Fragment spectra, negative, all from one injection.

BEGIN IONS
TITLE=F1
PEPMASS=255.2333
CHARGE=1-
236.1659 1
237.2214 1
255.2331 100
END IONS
Composition C16H31O2-; not identified further. This scan alone may not settle the call. Retention 537 s.

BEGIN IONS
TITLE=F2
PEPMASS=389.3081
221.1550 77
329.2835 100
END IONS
Composition C25H41O3-; not identified further. This scan alone may not settle the call. Retention 546 s.

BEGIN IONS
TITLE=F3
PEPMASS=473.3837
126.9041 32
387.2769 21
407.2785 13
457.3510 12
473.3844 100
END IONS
Best ion formula, uncertain: C27H53O6-. This ion alone may not settle the call. Retention 546 s.

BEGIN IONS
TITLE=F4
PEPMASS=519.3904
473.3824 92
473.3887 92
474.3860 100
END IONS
Composition C28H55O8-; not identified further. This scan alone may not settle the call. Retention 543 s.

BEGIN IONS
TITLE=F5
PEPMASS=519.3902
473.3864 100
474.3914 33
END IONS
Best ion formula, uncertain: C28H55O8-. Confidence 0.72. Retention 541 s.
Peak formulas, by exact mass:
473.3864 = C27H53O6- (loss of CH2O2)

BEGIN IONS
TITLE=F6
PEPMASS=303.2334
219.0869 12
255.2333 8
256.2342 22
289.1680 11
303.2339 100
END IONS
Best ion formula, uncertain: C20H31O2-. This scan alone may not settle the call. Retention 544 s.

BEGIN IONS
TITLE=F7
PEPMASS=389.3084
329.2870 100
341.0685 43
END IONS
Composition C25H41O3-; not identified further. This scan alone may not settle the call. Retention 541 s.

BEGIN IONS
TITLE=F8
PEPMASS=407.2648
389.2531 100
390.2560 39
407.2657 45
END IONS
Composition C20H39O8-; not identified further. This scan alone may not settle the call. Confidence 0.91. Retention 546 s.
Peak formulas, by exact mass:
389.2531 = C20H37O7- (loss of H2O)
407.2657 = C20H39O8- precursor

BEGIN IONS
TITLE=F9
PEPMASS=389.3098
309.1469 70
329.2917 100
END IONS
Best ion formula, uncertain: C22H45O3S-. This ion alone may not settle the call. Much of the strong signal is not assigned to this ion. Retention 532 s.

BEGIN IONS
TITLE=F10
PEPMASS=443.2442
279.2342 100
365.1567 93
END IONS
Composition C26H35O6-; not identified further. This scan alone may not settle the call. Confidence 0.93. Retention 531 s.
Peak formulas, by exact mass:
279.2342 = C18H31O2-
Possible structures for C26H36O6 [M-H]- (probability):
0.28 Bufotalin, CC(=O)OC1CC2(O)C3CCC4CC(O)CCC4(C)C3CCC2(C)C1c1ccc(=O)oc1
0.72 none of these

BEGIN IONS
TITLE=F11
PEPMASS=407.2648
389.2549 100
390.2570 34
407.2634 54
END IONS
Best ion formula, uncertain: C20H39O8-. This scan alone may not settle the call. Confidence 0.79. Retention 532 s.
Peak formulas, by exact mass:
389.2549 = C20H37O7- (loss of H2O)
407.2634 = C20H39O8- precursor

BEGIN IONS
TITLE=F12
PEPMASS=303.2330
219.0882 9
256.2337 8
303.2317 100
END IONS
Best ion formula, uncertain: C20H31O2-. Retention 546 s.

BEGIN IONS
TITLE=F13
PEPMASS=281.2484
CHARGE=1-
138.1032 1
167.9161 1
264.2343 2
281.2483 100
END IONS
Composition C18H33O2-; not identified further. Retention 547 s.

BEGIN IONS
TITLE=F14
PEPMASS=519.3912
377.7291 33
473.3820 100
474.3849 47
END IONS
Composition C28H55O8-; not identified further. This scan alone may not settle the call. Retention 536 s.

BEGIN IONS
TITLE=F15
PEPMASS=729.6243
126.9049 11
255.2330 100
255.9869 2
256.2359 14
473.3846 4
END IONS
Candidate ion formulas, none certain: C43H85O8- (59% of fragment height). If C43H85O8-: peaks explained: 473.3846 C27H53O6-, 255.2330 C16H31O2-. Retention 536 s.

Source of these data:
Organism: Asparagopsis taxiformis
Instrument: Bruker timsTOF
Study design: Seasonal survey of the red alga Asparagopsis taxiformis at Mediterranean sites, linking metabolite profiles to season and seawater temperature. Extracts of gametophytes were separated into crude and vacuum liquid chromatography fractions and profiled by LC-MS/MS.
Sample: sampling year: 2021; material: gametophyte thalli; time: Fall; chromatography: Reversed phase; Phenomenex Kinetex C18 (50 x 2.1mm,1.7um); fractiontype: F'
Title: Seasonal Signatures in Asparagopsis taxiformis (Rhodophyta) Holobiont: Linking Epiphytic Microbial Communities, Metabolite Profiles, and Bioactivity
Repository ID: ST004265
